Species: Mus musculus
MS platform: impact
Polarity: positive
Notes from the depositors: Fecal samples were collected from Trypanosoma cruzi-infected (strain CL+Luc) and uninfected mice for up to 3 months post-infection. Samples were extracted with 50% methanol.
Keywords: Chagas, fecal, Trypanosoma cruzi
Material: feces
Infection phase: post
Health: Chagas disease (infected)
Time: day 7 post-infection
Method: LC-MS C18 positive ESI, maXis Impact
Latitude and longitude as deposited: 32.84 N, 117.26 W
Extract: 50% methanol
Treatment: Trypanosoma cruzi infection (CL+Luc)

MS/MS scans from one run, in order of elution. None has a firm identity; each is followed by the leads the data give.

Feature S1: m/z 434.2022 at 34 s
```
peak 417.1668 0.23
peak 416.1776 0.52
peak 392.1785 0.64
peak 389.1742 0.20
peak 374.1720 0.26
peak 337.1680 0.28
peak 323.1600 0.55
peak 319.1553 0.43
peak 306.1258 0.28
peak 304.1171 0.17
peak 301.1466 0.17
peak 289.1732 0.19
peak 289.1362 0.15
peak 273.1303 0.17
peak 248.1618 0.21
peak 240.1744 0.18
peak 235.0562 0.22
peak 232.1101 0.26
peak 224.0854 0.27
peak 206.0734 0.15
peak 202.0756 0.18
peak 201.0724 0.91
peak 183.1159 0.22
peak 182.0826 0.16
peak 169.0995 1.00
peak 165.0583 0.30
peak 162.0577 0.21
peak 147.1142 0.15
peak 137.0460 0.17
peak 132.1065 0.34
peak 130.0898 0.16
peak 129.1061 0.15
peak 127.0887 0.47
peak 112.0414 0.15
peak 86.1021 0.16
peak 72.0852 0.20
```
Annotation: Low-mass fragments fit 127.0887 C6H11N2O+, 112.0414 C5H6NO2+.

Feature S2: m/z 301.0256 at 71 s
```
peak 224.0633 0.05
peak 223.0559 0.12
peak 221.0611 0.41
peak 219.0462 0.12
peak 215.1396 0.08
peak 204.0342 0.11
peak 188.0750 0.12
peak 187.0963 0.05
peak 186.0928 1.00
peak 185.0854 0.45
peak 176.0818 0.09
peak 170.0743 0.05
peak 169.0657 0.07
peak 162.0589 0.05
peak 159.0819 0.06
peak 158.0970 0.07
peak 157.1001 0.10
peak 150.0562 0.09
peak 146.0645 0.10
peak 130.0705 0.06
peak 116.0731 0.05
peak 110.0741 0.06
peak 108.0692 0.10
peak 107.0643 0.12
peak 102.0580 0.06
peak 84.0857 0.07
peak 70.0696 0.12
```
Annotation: Neutral losses: HPO3 to 221.0611. Candidate ion formulas, none certain: C12H14ClN2OS2+ (67% of fragment height).

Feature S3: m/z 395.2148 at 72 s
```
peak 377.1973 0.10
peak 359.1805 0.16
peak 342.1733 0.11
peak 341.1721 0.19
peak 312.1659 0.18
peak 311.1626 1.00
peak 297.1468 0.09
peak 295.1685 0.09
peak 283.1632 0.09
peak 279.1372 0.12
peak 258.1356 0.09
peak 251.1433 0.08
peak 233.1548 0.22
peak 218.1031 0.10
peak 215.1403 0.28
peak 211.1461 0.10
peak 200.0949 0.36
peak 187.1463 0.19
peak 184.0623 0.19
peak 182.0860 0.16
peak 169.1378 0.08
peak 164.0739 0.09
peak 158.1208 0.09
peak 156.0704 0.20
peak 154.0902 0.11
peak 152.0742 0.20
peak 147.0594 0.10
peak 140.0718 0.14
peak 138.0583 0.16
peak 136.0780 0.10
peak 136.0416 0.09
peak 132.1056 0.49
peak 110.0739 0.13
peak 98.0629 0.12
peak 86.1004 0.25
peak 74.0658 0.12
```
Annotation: Reads as calcium adduct ion (CaC15H37N3O4S+).

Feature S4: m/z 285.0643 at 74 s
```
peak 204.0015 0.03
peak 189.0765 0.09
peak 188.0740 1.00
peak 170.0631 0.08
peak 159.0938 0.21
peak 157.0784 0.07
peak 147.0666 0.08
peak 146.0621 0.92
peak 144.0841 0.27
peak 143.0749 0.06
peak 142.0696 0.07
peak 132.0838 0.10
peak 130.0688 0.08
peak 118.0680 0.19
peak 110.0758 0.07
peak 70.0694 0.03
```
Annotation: Tentative composition C11H14N2O5P+. Much of the strong signal is not assigned to this ion.

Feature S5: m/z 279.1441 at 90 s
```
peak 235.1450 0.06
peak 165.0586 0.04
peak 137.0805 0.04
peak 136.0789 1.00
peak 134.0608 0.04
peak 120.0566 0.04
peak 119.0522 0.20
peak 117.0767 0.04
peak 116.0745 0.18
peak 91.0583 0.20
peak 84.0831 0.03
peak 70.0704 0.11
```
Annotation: Tentative composition C12H23O7+. This spectrum alone may not be enough to confirm it. Much of the strong signal is not assigned to this ion.

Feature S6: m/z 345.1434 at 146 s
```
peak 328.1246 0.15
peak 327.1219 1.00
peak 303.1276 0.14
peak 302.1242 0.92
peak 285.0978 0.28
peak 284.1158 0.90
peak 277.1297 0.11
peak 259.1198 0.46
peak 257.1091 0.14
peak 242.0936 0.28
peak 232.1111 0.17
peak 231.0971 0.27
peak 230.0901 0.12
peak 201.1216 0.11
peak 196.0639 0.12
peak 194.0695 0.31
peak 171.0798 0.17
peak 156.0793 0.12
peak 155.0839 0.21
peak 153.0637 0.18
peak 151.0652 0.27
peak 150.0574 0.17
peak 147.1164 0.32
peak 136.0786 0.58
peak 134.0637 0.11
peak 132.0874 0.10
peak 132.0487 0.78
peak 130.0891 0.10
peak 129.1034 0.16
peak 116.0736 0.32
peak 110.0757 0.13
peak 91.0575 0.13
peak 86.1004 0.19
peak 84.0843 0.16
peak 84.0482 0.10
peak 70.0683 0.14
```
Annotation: Tentative composition C18H21N2O5+. A better scan would help confirm this.

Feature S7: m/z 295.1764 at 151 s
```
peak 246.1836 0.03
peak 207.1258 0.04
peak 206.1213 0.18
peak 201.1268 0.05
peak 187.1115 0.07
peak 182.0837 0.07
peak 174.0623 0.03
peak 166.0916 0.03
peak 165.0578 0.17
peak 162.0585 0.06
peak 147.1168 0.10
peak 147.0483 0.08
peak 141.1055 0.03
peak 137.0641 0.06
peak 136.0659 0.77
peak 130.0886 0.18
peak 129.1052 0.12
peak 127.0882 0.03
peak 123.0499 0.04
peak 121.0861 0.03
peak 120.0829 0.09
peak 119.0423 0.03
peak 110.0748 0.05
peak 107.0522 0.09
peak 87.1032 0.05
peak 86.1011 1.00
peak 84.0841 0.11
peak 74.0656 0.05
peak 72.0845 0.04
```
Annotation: Tentative composition C14H23N4O3+. This spectrum alone may not be enough to confirm it. Much of the strong signal is not assigned to this ion.

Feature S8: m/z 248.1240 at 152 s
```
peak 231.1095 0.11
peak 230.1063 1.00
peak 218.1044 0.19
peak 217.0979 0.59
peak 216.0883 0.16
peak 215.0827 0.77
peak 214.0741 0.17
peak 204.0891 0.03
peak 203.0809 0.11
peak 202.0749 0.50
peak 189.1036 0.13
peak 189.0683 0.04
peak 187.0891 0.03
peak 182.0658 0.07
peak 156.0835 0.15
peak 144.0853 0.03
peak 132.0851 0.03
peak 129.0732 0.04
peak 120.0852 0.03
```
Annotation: Likely metal adduct ion.
